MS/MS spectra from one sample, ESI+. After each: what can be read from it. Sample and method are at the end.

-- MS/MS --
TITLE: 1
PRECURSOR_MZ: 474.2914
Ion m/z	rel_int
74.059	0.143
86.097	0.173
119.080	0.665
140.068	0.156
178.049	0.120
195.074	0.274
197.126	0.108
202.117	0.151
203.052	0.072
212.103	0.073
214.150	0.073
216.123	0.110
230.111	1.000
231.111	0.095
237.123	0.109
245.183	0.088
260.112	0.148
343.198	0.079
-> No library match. No confident formula. Small ions: 86.097 C5H12N+. RT 3.6 min.

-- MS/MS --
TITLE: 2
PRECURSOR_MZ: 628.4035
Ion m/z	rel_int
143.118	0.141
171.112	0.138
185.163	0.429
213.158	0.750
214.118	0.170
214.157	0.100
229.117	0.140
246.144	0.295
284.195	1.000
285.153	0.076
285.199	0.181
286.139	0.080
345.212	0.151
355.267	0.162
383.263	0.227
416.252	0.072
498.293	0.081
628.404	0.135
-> Best ion formula, uncertain: C29H54N7O8+. Likely class: Carboxylic acids and derivatives. RT 4.0 min.
Ranked candidates for C29H53N7O8 [M+H]+: CCC(C)C(NC(=O)C(CC(C)C)NC(=O)C(CC(N)=O)NC(=O)C(NC(=O)C(N)C(C)C)C(C)CC)C(=O)NCC(=O)O, p=0.11; CC(C)CC(NC(=O)C(CC(C)C)NC(=O)C(NC(=O)C(C)N)C(C)C)C(=O)NC(C(=O)NC(CC(N)=O)C(=O)O)C(C)C (in silico), p=0.05; CC(C)CC(NC(=O)C(CC(C)C)NC(=O)C(NC(=O)C(C)NC(=O)C(N)C(C)C)C(C)C)C(=O)NC(CC(N)=O)C(=O)O (in silico), p=0.03; none of these, p=0.81
Assigned peaks: 143.118 C7H15N2O+; 171.112 C8H15N2O2+; 214.118 C9H16N3O3+; 246.144 C10H20N3O4+; 286.139 C12H20N3O5+; 355.267 C13H35N6O5+; 416.252 C18H34N5O6+; 498.293 C23H40N5O7+ loss of C6H14N2O; 628.404 precursor

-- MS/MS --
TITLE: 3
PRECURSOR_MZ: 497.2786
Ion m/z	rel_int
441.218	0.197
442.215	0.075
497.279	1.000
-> Tentatively bis(2,4-ditert-butylphenyl) hydrogen phosphate, CC(C)(C)c1ccc(OP(=O)(O)Oc2ccc(C(C)(C)C)cc2C(C)(C)C)c(C(C)(C)C)c1 (C28H43O4P, [M+Na]+). Likely class: Organic phosphoric acids and derivatives. Another ion of the same compound would help confirm this. RT 8.2 min.
Assigned peaks: 441.218 C24H35NaO4P+ loss of C4H8; 497.279 precursor

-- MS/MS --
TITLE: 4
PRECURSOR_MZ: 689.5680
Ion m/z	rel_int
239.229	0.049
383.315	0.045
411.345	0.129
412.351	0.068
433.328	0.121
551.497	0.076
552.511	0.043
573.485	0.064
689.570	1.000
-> Ion C41H78NaO6+, likely [M+Na]+ of C41H78O6; structure open. Likely class: Glycerolipids. RT 11.1 min.
Assigned peaks: 433.328 C25H46NaO4+; 573.485 C35H66NaO4+ loss of C6H12O2; 689.570 precursor

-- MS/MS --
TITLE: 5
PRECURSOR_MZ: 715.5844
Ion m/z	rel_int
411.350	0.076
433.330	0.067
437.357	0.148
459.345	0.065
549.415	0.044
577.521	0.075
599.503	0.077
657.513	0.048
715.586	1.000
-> Ion formula C43H80NaO6+; adduct and structure open. RT 11.2 min.

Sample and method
Source given for the study: food metagenome
Instrument: maXis
Sample: food category: beverage_nonalcoholic; method: C18 reverse phase UHPLC, ESI positive, Bruker maXis impact HD; extract: ethanol-water (9:1); setting: liquid; material: beverage
Dataset: GFOP - Food - Beverage - Data set 1
